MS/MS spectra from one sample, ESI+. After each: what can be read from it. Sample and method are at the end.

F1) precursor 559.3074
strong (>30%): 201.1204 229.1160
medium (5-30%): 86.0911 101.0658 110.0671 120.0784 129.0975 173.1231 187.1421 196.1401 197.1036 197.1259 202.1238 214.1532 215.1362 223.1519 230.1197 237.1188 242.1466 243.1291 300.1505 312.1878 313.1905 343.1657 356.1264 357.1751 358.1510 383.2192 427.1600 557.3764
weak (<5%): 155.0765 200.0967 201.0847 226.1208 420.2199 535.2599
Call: Tentative composition C24H43N6O9+. This scan alone may not settle the call. Retention time: 3.3 min.

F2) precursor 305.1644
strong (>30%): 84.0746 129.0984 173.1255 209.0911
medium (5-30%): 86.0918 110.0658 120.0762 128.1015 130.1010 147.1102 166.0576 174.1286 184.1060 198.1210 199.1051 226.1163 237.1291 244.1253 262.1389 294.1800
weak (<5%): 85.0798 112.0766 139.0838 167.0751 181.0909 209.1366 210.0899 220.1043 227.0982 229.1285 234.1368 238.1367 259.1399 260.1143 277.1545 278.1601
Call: Tentative composition C20H21N2O+. Another ion of the same compound would help confirm this. Some main peaks are unassigned, so the spectrum may be mixed. Retention time: 3.0 min.

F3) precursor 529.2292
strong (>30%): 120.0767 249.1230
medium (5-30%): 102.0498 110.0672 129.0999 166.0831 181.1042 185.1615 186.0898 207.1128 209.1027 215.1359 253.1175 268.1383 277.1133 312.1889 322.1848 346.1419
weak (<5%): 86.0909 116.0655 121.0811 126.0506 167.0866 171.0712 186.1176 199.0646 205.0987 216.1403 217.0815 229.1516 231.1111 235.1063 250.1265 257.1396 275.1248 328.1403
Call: Ion C26H33N4O8+, likely [M+H]+ of C26H32N4O8; structure open. Retention time: 3.4 min.
Chance of each structure for C26H32N4O8 [M+H]+: NC(Cc1ccccc1)C(=O)NC(CCC(=O)O)C(=O)NC(CO)C(=O)NC(Cc1ccccc1)C(=O)O (in silico): 19%; none of these: 81%

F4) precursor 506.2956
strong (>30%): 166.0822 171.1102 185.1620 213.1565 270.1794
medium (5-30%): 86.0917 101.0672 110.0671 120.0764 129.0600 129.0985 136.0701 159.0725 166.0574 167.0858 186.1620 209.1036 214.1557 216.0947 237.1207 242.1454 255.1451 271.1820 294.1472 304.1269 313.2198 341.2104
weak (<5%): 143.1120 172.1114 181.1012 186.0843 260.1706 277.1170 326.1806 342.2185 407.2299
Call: Tentative composition C25H40N5O6+. This scan alone may not settle the call. Retention time: 3.6 min.

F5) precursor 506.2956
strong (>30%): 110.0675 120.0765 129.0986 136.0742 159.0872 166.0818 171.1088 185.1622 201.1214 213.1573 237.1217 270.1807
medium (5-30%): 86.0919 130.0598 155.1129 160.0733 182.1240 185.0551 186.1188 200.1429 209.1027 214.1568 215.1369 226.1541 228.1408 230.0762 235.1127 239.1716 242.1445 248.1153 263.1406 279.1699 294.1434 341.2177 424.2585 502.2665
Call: Tentative composition C25H40N5O6+. This scan alone may not settle the call. Retention time: 3.5 min.

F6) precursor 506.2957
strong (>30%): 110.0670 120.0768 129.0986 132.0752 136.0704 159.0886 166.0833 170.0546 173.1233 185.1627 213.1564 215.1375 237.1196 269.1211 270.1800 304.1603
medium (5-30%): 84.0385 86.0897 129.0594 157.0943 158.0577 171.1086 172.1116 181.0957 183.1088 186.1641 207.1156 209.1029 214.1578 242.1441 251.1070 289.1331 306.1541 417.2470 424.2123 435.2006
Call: Tentative composition C25H40N5O6+. This scan alone may not settle the call. Retention time: 3.5 min.

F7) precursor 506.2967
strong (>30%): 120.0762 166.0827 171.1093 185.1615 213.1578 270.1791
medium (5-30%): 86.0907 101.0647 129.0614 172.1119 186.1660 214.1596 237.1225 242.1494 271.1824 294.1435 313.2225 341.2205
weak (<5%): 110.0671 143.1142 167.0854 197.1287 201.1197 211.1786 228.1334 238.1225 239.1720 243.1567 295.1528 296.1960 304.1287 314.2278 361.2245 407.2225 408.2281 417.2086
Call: Fragments: 237.1225 C12H17N2O3+, 166.0827 C4H12N3O4+, 120.0762 C3H10N3O2+. Ion C25H40N5O6+, likely [M+H]+ of C25H39N5O6; structure open. Retention time: 3.7 min.

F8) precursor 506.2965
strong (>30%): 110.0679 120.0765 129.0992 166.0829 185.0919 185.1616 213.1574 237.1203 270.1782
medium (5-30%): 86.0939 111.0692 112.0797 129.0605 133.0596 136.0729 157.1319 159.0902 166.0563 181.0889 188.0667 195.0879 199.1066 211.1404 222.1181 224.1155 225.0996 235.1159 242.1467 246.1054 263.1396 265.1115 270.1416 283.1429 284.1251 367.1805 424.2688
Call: Main product ions: 283.1429 C17H19N2O2+, 195.0879 C8H11N4O2+, 185.0919 C8H13N2O3+, 120.0765 C3H10N3O2+. Tentative composition C25H40N5O6+. Retention time: 3.5 min.

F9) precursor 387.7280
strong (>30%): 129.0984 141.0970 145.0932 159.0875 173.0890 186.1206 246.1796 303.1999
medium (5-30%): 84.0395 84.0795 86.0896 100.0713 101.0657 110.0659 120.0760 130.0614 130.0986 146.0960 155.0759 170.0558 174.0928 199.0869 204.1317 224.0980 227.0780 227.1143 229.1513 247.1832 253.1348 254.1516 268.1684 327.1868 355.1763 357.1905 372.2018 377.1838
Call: Fragments with one fitting formula: 170.0558 C6H8N3O3+. Formula: undetermined. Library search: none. Retention time: 3.6 min.

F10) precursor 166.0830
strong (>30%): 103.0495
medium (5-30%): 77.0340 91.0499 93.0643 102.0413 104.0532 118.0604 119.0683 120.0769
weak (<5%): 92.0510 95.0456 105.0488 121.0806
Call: Losses from the precursor: CH2O2 to 120.0769, C2H5NO2 to 91.0499. Fragments with one fitting formula: 103.0495 C3H7N2O2+. Formula: undetermined. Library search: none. Retention time: 0.5 min.

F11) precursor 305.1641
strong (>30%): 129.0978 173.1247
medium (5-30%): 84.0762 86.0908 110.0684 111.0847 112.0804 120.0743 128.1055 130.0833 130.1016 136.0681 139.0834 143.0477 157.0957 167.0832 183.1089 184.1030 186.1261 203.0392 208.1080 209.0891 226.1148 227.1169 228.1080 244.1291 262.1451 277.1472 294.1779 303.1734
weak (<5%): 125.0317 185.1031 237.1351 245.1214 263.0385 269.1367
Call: Tentative composition C20H21N2O+. Another ion of the same compound would help confirm this. Some main peaks are unassigned, so the spectrum may be mixed. Retention time: 2.9 min.

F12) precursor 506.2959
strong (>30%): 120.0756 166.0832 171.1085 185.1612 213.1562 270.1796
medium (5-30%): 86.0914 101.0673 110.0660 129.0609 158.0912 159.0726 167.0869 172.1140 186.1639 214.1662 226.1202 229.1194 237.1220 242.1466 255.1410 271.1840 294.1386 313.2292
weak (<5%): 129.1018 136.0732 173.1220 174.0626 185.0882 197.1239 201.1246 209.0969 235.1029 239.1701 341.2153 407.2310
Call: Tentative composition C25H40N5O6+. This scan alone may not settle the call. Retention time: 3.6 min.

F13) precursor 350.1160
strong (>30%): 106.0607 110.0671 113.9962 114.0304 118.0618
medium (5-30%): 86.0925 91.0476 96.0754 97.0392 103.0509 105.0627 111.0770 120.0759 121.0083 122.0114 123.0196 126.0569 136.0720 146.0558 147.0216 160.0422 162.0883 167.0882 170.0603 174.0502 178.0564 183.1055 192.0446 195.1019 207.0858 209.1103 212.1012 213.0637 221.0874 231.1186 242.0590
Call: [M+H]+ of C16H19N3O4S; a weak lead is Ampicillin, CC1(C)SC2C(NC(=O)C(N)c3ccccc3)C(=O)N2C1C(=O)O or something close to it. Retention time: 3.0 min.
Chance of each structure for C16H19N3O4S [M+H]+: Ampicillin, CC1(C)SC2C(NC(=O)C(N)c3ccccc3)C(=O)N2C1C(=O)O: 58%; none of these: 42%

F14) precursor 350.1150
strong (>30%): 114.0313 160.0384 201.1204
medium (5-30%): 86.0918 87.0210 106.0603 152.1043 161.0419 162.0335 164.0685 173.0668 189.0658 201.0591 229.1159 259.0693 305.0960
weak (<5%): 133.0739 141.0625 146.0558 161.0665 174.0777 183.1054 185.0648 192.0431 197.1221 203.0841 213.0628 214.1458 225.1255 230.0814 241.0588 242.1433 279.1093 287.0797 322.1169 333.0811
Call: [M+H]+ of C16H19N3O4S; probably Ampicillin, CC1(C)SC2C(NC(=O)C(N)c3ccccc3)C(=O)N2C1C(=O)O or a near isomer. This scan alone may not settle the call. Retention time: 4.4 min.
Chance of each structure for C16H19N3O4S [M+H]+: Ampicillin, CC1(C)SC2C(NC(=O)C(N)c3ccccc3)C(=O)N2C1C(=O)O: 72%; CC1(C)SC(C2NC(=O)C(c3ccccc3)NC2=O)NC1C(=O)O: 5%; CC1(C)SC(=O)C(NC(=O)C(N)c2ccccc2)=CNC1C(=O)O: 4%; none of these: 19%

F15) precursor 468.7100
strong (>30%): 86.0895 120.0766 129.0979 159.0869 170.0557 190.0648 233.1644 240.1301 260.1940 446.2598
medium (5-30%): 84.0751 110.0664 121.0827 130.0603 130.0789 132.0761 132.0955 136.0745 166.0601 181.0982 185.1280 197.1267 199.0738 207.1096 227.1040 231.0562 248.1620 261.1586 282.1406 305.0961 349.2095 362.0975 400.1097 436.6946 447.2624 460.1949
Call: Fragments with one fitting formula: 170.0557 C6H8N3O3+, 166.0601 C7H8N3O2+. Formula: undetermined. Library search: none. Retention time: 3.5 min.

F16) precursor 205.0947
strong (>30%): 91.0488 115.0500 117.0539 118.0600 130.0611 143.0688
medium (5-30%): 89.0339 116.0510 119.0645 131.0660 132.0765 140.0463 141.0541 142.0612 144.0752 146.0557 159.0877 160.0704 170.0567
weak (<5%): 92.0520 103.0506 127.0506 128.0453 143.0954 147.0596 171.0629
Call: Fragments with one fitting formula: 115.0500 C4H7N2O2+. Formula: undetermined. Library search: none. Retention time: 0.6 min.

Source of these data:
Sample origin: Homo sapiens
Mass spectrometer: maXis
Run details: material: sputum; method: Bruker maXis Impact II, C18 reversed-phase LC-MS/MS; extract: ethyl acetate and methanol; clinical group: cystic fibrosis
Data set: Longitudinal CF Sputum Samples
Repository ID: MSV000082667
